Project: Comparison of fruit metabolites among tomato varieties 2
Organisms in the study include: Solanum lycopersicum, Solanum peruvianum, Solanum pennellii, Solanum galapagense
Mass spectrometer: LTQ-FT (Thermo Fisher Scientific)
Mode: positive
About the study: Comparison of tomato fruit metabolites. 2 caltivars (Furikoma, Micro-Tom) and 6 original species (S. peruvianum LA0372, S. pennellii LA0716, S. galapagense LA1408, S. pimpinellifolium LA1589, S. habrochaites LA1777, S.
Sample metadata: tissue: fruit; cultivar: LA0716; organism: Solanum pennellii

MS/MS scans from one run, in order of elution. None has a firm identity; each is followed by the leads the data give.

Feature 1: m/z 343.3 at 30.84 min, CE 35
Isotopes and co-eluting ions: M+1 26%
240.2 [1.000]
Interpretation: The ion is C19H39N2O3+. A better scan would help confirm this. Confidence 0.91.

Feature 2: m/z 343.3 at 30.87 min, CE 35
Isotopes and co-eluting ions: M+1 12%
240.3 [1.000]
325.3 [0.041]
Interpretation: The ion is C19H39N2O3+. Confidence 0.93.

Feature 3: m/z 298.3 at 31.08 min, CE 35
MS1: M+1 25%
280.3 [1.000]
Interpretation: Ion formula probably C18H36NO2+. A better scan would help confirm this.

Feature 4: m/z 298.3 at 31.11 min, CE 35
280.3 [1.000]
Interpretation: Ion formula probably C18H36NO2+. A better scan would help confirm this.

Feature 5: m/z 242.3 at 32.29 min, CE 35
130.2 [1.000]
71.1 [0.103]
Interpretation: Ion formula probably C16H36N+. A better scan would help confirm this.

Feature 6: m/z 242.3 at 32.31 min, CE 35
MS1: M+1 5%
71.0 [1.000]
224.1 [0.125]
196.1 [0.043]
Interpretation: Ion formula probably C16H36N+.

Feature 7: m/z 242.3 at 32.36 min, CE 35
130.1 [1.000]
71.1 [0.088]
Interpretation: Ion formula probably C16H36N+. A better scan would help confirm this.

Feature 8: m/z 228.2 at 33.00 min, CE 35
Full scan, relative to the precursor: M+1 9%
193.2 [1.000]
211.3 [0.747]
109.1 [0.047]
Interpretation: Ion formula probably C13H26NO2+. A better scan would help confirm this.

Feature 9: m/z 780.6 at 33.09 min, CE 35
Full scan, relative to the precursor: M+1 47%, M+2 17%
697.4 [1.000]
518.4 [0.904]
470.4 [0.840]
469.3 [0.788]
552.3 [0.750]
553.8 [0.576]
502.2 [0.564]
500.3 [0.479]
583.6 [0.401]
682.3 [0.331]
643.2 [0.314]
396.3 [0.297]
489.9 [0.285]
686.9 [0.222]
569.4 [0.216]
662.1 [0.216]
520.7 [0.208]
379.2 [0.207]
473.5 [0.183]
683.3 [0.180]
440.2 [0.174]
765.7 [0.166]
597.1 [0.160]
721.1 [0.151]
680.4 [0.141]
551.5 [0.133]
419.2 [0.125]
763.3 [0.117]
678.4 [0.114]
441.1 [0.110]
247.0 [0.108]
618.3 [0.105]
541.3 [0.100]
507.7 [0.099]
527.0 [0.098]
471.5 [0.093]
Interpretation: Ion formula probably C42H80NNaO8P+. This ion alone may not settle the call.

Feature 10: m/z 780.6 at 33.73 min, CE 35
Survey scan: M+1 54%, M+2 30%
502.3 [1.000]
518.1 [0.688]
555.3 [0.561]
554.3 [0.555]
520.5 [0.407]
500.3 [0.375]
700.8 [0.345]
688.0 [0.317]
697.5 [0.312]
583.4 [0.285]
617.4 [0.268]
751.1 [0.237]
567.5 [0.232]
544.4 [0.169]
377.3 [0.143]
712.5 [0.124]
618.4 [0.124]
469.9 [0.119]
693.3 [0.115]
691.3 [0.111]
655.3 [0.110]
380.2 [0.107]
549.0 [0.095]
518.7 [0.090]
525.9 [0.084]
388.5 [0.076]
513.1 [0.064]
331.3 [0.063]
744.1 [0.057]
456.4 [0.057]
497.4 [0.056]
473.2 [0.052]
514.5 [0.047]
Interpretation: Ion formula probably C42H80NNaO8P+. This ion alone may not settle the call.

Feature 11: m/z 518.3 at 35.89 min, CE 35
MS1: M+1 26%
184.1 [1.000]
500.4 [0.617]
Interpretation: Ion formula probably C26H49NO7P+. A better scan would help confirm this.

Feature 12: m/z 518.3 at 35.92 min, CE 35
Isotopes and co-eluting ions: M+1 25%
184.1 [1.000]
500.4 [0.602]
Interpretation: Ion formula probably C26H49NO7P+. A better scan would help confirm this.

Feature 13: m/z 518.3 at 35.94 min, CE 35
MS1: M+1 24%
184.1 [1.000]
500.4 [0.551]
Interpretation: Tentatively the lipid LPC 18:3 (C26H48NO7P, [M+H]+). Confidence 0.62.

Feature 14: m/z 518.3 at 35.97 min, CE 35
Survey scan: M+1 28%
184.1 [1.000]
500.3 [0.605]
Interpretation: The ion is C26H49NO7P+. A better scan would help confirm this. Confidence 0.95.

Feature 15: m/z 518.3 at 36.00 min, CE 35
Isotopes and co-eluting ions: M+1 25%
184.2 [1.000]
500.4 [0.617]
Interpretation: The ion is C26H49NO7P+. A better scan would help confirm this. Confidence 0.95.

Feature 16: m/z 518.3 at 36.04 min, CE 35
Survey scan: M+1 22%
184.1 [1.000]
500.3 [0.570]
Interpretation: The ion is C26H49NO7P+. A better scan would help confirm this.
